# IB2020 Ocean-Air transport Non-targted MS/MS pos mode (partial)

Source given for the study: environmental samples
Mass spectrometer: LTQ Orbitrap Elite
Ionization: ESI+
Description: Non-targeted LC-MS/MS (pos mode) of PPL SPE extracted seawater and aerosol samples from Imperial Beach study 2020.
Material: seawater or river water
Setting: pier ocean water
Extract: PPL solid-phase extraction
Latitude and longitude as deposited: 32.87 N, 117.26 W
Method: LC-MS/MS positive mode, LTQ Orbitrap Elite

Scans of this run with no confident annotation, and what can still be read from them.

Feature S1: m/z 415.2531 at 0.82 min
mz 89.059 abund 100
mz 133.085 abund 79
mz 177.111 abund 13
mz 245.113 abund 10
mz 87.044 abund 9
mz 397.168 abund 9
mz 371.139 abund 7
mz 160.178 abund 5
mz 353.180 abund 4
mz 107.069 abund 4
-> Tentative formulas, best first: C18H39O10+ (49% of fragment height). Top candidate: [M+H]+ of C18H38O10. Under C18H39O10+: assigned ions: 353.180 C15H29O9+, 177.111 C8H17O4+, 133.085 C6H13O3+, 107.069 C4H11O3+, 89.059 C4H9O2+, 87.044 C4H7O2+. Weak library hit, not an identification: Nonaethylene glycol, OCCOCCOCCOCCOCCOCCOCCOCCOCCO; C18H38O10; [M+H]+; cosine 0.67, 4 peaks.

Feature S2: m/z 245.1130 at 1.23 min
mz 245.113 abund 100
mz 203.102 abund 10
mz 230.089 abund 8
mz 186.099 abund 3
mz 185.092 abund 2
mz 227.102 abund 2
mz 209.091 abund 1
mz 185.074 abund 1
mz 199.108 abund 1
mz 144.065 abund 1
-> Likely palythine, COC1C(=N)CC(O)(CO)CC1=NCC(=O)O (C10H16N2O5, [M+H]+). Class: Carboxylic acids and derivatives. Confidence 0.81.
Annotated peaks: 245.113 = C10H17N2O5+ precursor; 230.089 = C9H14N2O5+•; 227.102 = C10H15N2O4+ (loss of H2O); 209.091 = C10H13N2O3+ (loss of 2 H2O); 203.102 = C8H15N2O4+ (loss of C2H2O); 185.092 = C8H13N2O3+ (loss of C2H4O2); 144.065 = C6H10NO3+
Chance of each structure for C10H16N2O5 [M+H]+: palythine, COC1C(=N)CC(O)(CO)CC1=NCC(=O)O 81%; not listed 19%

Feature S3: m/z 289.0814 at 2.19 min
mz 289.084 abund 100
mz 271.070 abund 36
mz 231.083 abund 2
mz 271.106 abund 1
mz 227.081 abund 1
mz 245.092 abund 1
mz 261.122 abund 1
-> Neutral losses: H2O to 271.070. Tentative formulas, best first: C14H13N2O5+ (54% of fragment height). Top candidate: [M+H]+ of C14H12N2O5. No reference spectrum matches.

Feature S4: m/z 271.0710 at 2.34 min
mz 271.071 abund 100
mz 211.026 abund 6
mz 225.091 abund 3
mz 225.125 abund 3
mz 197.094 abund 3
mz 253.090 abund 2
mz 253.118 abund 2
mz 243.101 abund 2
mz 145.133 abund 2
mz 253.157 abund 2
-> No confident formula. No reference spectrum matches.

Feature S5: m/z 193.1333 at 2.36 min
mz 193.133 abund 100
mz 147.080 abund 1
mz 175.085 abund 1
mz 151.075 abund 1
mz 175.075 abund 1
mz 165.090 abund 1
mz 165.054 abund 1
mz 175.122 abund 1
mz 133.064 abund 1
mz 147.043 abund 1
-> Tentative composition C11H17N2O+.

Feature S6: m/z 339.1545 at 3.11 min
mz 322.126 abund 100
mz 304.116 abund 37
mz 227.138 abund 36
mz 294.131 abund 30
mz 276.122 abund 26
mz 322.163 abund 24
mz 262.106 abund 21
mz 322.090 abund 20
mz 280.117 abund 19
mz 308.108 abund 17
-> Likely metal adduct ion. Confidence 0.58.

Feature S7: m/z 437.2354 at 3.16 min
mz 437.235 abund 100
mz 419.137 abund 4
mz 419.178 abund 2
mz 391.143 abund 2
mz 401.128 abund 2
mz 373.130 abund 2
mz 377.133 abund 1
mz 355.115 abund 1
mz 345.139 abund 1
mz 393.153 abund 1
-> Tentative composition C18H38NaO10+. This ion alone may not settle the call.

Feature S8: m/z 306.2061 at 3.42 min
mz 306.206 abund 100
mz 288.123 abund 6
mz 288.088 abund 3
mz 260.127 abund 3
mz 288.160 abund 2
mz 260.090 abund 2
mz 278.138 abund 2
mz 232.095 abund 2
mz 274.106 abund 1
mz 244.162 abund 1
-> No confident formula. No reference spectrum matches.
